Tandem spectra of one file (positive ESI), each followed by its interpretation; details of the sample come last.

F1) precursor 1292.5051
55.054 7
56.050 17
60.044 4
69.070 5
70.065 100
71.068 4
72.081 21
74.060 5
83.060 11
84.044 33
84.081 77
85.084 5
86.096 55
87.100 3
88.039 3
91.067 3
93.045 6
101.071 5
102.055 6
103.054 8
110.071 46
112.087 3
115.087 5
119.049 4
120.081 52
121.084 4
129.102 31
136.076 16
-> By mass alone: 136.076 C8H10NO+, 129.102 C6H13N2O+, 120.081 C8H10N+, 115.087 C5H11N2O+, 110.071 C5H8N3+, 103.054 C8H7+, 102.055 C4H8NO2+, 93.045 C5H5N2+, 86.096 C5H12N+, 84.081 C5H10N+, 84.044 C4H6NO+, 83.060 C4H7N2+, 74.060 C3H8NO+, 72.081 C4H10N+, 70.065 C4H8N+, 56.050 C3H6N+, 55.054 C4H7+. No confident formula. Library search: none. Eluted at 4.9 min.

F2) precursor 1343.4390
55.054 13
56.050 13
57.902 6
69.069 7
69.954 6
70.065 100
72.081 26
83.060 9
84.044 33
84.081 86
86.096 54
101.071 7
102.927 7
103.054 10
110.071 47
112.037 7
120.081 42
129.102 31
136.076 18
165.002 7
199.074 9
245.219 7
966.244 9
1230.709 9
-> By mass alone: 136.076 C8H10NO+, 129.102 C6H13N2O+, 120.081 C8H10N+, 110.071 C5H8N3+, 103.054 C8H7+, 101.071 C4H9N2O+, 86.096 C5H12N+, 84.081 C5H10N+, 84.044 C4H6NO+, 83.060 C4H7N2+, 72.081 C4H10N+, 70.065 C4H8N+, 69.069 C5H9+, 56.050 C3H6N+, 55.054 C4H7+. No confident formula. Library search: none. Eluted at 4.9 min.

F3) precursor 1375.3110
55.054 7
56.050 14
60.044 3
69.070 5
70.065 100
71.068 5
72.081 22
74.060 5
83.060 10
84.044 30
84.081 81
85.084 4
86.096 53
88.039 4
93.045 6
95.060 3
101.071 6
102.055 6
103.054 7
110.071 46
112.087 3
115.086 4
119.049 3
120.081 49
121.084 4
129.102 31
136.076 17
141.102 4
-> By mass alone: 136.076 C8H10NO+, 129.102 C6H13N2O+, 120.081 C8H10N+, 110.071 C5H8N3+, 103.054 C8H7+, 102.055 C4H8NO2+, 101.071 C4H9N2O+, 93.045 C5H5N2+, 86.096 C5H12N+, 84.081 C5H10N+, 84.044 C4H6NO+, 83.060 C4H7N2+, 72.081 C4H10N+, 70.065 C4H8N+, 69.070 C5H9+, 56.050 C3H6N+, 55.054 C4H7+. No confident formula. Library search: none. Eluted at 4.9 min.

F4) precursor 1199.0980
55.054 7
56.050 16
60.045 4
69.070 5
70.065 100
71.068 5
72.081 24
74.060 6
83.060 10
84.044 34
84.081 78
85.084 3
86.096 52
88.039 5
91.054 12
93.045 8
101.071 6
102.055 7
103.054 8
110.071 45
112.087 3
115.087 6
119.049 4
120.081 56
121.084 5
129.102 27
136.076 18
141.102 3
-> By mass alone: 136.076 C8H10NO+, 129.102 C6H13N2O+, 120.081 C8H10N+, 115.087 C5H11N2O+, 110.071 C5H8N3+, 103.054 C8H7+, 102.055 C4H8NO2+, 101.071 C4H9N2O+, 93.045 C5H5N2+, 91.054 C7H7+, 86.096 C5H12N+, 84.081 C5H10N+, 84.044 C4H6NO+, 83.060 C4H7N2+, 74.060 C3H8NO+, 72.081 C4H10N+, 70.065 C4H8N+, 69.070 C5H9+, 56.050 C3H6N+, 55.054 C4H7+. No confident formula. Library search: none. Eluted at 4.9 min.

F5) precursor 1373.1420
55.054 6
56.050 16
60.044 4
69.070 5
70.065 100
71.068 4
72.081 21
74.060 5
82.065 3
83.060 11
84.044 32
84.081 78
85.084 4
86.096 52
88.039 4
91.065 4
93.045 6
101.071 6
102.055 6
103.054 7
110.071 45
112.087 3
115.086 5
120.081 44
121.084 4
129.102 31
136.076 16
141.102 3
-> By mass alone: 136.076 C8H10NO+, 129.102 C6H13N2O+, 120.081 C8H10N+, 115.086 C5H11N2O+, 110.071 C5H8N3+, 103.054 C8H7+, 102.055 C4H8NO2+, 101.071 C4H9N2O+, 93.045 C5H5N2+, 86.096 C5H12N+, 84.081 C5H10N+, 84.044 C4H6NO+, 83.060 C4H7N2+, 74.060 C3H8NO+, 72.081 C4H10N+, 70.065 C4H8N+, 56.050 C3H6N+, 55.054 C4H7+. No confident formula. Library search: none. Eluted at 4.9 min.

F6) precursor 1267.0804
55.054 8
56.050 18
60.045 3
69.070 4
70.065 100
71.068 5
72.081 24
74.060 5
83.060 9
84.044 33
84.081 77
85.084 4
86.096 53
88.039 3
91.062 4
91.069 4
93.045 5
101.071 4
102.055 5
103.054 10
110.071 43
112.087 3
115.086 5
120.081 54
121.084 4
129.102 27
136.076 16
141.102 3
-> By mass alone: 136.076 C8H10NO+, 129.102 C6H13N2O+, 120.081 C8H10N+, 110.071 C5H8N3+, 103.054 C8H7+, 102.055 C4H8NO2+, 93.045 C5H5N2+, 86.096 C5H12N+, 84.081 C5H10N+, 84.044 C4H6NO+, 83.060 C4H7N2+, 74.060 C3H8NO+, 72.081 C4H10N+, 70.065 C4H8N+, 56.050 C3H6N+, 55.054 C4H7+. No confident formula. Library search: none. Eluted at 4.9 min.

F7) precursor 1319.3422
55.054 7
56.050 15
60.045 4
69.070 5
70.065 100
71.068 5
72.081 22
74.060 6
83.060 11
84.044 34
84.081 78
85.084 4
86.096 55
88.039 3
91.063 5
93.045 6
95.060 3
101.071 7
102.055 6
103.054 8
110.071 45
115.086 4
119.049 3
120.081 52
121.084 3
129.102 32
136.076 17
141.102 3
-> By mass alone: 136.076 C8H10NO+, 129.102 C6H13N2O+, 120.081 C8H10N+, 110.071 C5H8N3+, 103.054 C8H7+, 102.055 C4H8NO2+, 101.071 C4H9N2O+, 93.045 C5H5N2+, 86.096 C5H12N+, 84.081 C5H10N+, 84.044 C4H6NO+, 83.060 C4H7N2+, 74.060 C3H8NO+, 72.081 C4H10N+, 70.065 C4H8N+, 69.070 C5H9+, 56.050 C3H6N+, 55.054 C4H7+. No confident formula. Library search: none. Eluted at 4.9 min.

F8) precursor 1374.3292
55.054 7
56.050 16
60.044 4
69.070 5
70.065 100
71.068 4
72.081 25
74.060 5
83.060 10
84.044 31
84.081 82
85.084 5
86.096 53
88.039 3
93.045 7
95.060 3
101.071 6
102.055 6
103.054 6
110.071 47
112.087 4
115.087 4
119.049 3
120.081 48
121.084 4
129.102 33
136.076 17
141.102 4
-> By mass alone: 136.076 C8H10NO+, 129.102 C6H13N2O+, 120.081 C8H10N+, 110.071 C5H8N3+, 103.054 C8H7+, 102.055 C4H8NO2+, 101.071 C4H9N2O+, 93.045 C5H5N2+, 86.096 C5H12N+, 84.081 C5H10N+, 84.044 C4H6NO+, 83.060 C4H7N2+, 74.060 C3H8NO+, 72.081 C4H10N+, 70.065 C4H8N+, 56.050 C3H6N+, 55.054 C4H7+. No confident formula. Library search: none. Eluted at 4.9 min.

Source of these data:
Species: Mus musculus
Instrument: Q Exactive
Genotype: Baat knockout
Material: blood serum
Extract: 70% methanol
Project: BAAT knockout mouse metabolome
MassIVE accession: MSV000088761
